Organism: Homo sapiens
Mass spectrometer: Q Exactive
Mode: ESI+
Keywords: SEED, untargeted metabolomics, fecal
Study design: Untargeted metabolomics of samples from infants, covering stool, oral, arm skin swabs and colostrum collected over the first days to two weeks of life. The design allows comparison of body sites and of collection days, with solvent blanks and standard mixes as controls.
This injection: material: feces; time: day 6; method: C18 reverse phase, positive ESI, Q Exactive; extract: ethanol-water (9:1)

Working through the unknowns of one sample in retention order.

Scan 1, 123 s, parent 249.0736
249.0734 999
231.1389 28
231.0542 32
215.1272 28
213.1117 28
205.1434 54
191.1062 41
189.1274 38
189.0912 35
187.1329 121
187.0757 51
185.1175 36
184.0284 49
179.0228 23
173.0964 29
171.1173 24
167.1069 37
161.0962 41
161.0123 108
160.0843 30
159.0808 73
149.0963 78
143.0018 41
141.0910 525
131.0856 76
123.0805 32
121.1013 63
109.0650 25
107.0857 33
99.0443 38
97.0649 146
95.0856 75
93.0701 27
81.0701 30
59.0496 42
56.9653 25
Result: Likely formula C11H14O5 ([M+Na]+, ion C11H14NaO5+). A better scan would help confirm this. (p = 0.71).
Fragment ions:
59.0496 = C3H7O+
81.0701 = C6H9+
93.0701 = C7H9+
95.0856 = C7H11+
97.0649 = C6H9O+
99.0443 = C5H7O2+
107.0857 = C8H11+
109.0650 = C7H9O+
121.1013 = C9H13+
123.0805 = C8H11O+
131.0856 = C10H11+
141.0910 = C8H13O2+
249.0734 = C11H14NaO5+ (precursor)

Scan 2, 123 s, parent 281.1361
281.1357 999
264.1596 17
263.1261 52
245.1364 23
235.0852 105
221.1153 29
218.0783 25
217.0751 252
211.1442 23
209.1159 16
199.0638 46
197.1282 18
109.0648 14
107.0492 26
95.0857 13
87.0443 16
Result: Tentative composition C13H22NaO5+. A better scan would help confirm this.

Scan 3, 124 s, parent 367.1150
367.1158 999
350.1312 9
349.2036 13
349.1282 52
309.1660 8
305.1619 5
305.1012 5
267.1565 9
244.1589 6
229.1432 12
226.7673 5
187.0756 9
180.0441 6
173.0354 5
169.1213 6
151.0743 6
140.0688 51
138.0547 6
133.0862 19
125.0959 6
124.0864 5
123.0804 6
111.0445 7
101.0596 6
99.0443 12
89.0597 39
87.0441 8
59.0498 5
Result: Composition C19H20NaO6+; not identified further. This ion alone may not settle the call.

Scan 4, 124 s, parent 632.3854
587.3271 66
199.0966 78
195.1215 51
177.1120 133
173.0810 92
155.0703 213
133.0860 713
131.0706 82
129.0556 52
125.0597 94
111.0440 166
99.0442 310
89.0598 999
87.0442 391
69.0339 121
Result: Tentative composition C28H58NO14+. (p = 0.59).
Fragment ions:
69.0339 = C4H5O+
87.0442 = C4H7O2+
89.0598 = C4H9O2+
99.0442 = C5H7O2+
111.0440 = C6H7O2+
125.0597 = C7H9O2+
129.0556 = C6H9O3+
131.0706 = C6H11O3+
133.0860 = C6H13O3+
155.0703 = C8H11O3+
173.0810 = C8H13O4+
177.1120 = C8H17O4+
195.1215 = C8H19O5+
199.0966 = C10H15O4+
587.3271 = C26H51O14+ (C2H7N lost)

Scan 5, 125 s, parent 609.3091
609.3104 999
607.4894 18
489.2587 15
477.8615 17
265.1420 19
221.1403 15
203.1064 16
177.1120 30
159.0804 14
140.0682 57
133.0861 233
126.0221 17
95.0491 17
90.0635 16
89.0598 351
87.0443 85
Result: Likely formula C26H50O14 ([M+Na]+, ion C26H50NaO14+). This ion alone may not settle the call. (p = 0.83).
Fragment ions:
87.0443 = C4H7O2+
89.0598 = C4H9O2+
95.0491 = C6H7O+
133.0861 = C6H13O3+
159.0804 = C11H11O+
177.1120 = C8H17O4+
203.1064 = C13H15O2+
221.1403 = C10H21O5+
609.3104 = C26H50NaO14+ (precursor)

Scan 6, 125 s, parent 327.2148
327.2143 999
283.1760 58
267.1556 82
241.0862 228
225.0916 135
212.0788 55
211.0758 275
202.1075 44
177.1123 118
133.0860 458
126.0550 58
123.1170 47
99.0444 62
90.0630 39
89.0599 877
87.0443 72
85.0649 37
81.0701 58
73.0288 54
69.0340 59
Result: Likely formula C18H30O5 ([M+H]+, ion C18H31O5+). A better scan would help confirm this. (p = 0.87).
Fragment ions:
69.0340 = C4H5O+
73.0288 = C3H5O2+
81.0701 = C6H9+
85.0649 = C5H9O+
87.0443 = C4H7O2+
99.0444 = C5H7O2+
123.1170 = C9H15+
327.2143 = C18H31O5+ (precursor)

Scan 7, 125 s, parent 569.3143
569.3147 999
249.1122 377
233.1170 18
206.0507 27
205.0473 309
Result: Likely dodecaethylene glycol, OCCOCCOCCOCCOCCOCCOCCOCCOCCOCCOCCOCCO (C24H50O13, [M+Na]+). Likely class: Organooxygen compounds. This ion alone may not settle the call. (p = 0.78).
Fragment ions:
233.1170 = C14H17O3+
249.1122 = C14H17O4+
569.3147 = C24H50NaO13+ (precursor)

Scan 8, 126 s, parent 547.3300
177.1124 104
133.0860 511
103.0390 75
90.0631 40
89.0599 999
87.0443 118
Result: Likely dodecaethylene glycol, OCCOCCOCCOCCOCCOCCOCCOCCOCCOCCOCCOCCO (C24H50O13, [M+H]+). (p = 0.84).
Fragment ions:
87.0443 = C4H7O2+
89.0599 = C4H9O2+ (*CCOCCO)
103.0390 = C4H7O3+
133.0860 = C6H13O3+ (*CCOCCOCCO)
177.1124 = C8H17O4+ (*CCOCCOCCOCCO)
Candidates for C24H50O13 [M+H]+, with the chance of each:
dodecaethylene glycol, OCCOCCOCCOCCOCCOCCOCCOCCOCCOCCOCCOCCO, p=0.84
other, p=0.16
